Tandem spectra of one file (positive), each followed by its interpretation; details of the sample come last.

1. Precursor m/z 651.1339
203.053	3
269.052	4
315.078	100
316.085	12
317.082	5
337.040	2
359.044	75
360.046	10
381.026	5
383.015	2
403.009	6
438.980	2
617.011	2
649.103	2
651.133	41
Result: Formula candidates: C32H27O15+ (87% of fragment height). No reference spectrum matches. RT 0.3 min.

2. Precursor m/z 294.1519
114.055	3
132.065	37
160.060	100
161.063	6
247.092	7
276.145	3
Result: Likely formula C12H23NO7 ([M+H]+, ion C12H24NO7+). Likely class: Carboxylic acids and derivatives. (p = 0.77). RT 0.4 min.
Annotated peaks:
- m/z 160.060 C6H10NO4+
- m/z 132.065 C5H10NO3+

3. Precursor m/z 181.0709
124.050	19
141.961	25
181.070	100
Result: Composition C7H9N4O2+; not identified further. A better scan would help confirm this. RT 1.8 min.

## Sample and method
Species: Homo sapiens
Instrument: maXis
Study: DrugMetabolism
Repository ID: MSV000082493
